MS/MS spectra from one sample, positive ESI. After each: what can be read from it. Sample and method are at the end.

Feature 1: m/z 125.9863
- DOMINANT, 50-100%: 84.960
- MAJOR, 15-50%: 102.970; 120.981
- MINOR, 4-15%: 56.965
Probably not a sample metabolite as such: calcium adduct ion, CaC3H4NO2+. (p = 0.65). Eluted at 3.4 min.

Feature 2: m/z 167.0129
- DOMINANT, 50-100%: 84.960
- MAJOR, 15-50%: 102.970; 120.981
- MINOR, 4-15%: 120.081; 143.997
Probably not a sample metabolite as such: calcium adduct ion, CaC5H7N2O2+. (p = 0.86). Eluted at 3.4 min.

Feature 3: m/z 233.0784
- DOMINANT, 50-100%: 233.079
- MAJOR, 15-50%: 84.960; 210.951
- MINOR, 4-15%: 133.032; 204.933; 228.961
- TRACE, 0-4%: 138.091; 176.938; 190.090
Reads as inorganic or metal-containing ion. (p = 0.80). Eluted at 3.4 min.

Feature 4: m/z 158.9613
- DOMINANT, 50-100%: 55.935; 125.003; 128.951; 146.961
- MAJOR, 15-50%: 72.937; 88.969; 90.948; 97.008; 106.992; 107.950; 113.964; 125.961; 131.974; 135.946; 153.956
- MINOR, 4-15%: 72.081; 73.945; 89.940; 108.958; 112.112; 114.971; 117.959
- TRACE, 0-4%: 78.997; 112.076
Reads as inorganic or metal-containing ion. (p = 0.80). Eluted at 3.4 min.

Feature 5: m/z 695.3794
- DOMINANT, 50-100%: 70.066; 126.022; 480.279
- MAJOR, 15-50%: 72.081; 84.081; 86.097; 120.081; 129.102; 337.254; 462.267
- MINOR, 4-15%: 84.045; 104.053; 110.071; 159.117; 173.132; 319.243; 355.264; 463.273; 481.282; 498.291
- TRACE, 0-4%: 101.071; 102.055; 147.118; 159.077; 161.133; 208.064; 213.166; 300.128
Ion C32H59N2O12S+, likely [M+NH4]+ of C32H55NO12S; structure open. (p = 0.84). Eluted at 3.5 min.

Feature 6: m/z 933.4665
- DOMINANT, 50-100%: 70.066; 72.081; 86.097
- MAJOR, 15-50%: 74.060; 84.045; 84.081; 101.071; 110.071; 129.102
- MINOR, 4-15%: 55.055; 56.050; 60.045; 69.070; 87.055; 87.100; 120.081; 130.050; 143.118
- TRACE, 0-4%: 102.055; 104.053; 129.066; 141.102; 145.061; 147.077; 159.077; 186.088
Small ions: 129.102 C6H13N2O+, 110.071 C5H8N3+, 86.097 C5H12N+, 72.081 C4H10N+, 70.066 C4H8N+. Possible markers: 110.071 (histidine immonium), 86.097 (leucine or isoleucine immonium), 70.066 (proline immonium). Eluted at 3.5 min.

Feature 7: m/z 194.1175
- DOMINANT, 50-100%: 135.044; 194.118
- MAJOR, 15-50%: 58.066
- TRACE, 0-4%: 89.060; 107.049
Precursor loses C3H9N to 135.044. [M]+ of C11H16NO2; best candidate, uncertain: (4-carboxyphenyl)methyl-trimethylazanium, C[N+](C)(C)Cc1ccc(C(=O)O)cc1. (p = 0.58). Eluted at 3.5 min.
Candidates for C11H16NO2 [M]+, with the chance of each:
(4-carboxyphenyl)methyl-trimethylazanium, C[N+](C)(C)Cc1ccc(C(=O)O)cc1: 0.58
(3-carboxyphenyl)methyl-trimethylazanium, C[N+](C)(C)Cc1cccc(C(=O)O)c1: 0.06
not listed: 0.36

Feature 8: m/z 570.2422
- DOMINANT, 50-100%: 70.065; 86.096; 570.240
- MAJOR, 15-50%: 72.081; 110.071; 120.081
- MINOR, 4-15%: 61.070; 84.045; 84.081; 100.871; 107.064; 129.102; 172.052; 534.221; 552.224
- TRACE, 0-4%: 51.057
Precursor loses 2 H2O to 534.221. Small ions: 120.081 C8H10N+, 110.071 C5H8N3+, 86.096 C5H12N+, 72.081 C4H10N+, 70.065 C4H8N+. Possible markers: 120.081 (phenylalanine immonium), 110.071 (histidine immonium), 86.096 (leucine or isoleucine immonium). Eluted at 3.5 min.

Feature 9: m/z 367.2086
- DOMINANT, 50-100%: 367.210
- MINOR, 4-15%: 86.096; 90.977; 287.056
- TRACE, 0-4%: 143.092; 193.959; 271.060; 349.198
Precursor loses H2O to 349.198. Small ions: 143.092 C5H11N4O+, 86.096 C5H12N+. Possible markers: 86.096 (leucine or isoleucine immonium). Eluted at 3.5 min.

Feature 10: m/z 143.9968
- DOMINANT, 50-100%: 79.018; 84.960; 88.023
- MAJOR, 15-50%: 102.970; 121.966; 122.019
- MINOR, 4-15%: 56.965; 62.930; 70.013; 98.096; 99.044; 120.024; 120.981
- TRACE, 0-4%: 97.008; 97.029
Reads as inorganic or metal-containing ion. A better scan would help confirm this. (p = 0.78). Eluted at 3.6 min.

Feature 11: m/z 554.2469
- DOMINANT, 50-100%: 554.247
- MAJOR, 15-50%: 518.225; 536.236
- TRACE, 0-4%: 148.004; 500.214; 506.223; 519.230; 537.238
Precursor loses H2O to 536.236, 2 H2O to 518.225, 3 H2O to 500.214. Eluted at 3.7 min.

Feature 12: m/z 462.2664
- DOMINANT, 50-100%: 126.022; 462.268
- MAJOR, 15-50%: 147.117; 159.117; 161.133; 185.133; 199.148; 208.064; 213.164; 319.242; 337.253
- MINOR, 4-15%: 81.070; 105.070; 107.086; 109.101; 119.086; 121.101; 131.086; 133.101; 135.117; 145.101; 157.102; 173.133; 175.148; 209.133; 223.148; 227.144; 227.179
Fragment formulas: 337.253 C24H33O+, 126.022 C2H8NO3S+. Tentative composition C26H40NO4S+. (p = 0.64). Eluted at 3.7 min.

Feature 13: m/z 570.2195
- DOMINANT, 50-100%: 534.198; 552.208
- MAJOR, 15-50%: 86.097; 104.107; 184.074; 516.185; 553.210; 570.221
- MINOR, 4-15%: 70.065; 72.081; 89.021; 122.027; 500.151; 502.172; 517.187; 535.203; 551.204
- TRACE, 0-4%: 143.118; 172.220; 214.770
Precursor loses H2O to 552.208, 2 H2O to 534.198. Small ions: 104.107 C5H14NO+, 86.097 C5H12N+, 72.081 C4H10N+, 70.065 C4H8N+. Possible markers: 104.107 (choline). Eluted at 3.8 min.

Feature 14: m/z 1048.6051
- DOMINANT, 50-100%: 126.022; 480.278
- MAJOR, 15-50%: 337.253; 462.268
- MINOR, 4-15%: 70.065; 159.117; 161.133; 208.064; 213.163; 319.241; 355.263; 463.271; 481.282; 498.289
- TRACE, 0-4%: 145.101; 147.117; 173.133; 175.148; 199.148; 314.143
Small ions: 161.133 C12H17+, 159.117 C12H15+. Eluted at 3.8 min.

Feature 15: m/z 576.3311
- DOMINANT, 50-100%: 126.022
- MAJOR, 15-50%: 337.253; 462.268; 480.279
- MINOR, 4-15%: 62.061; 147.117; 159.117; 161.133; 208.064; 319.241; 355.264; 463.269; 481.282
Small ions: 161.133 C12H17+, 159.117 C12H15+, 147.117 C11H15+, 62.061 C2H8NO+. Eluted at 3.8 min.
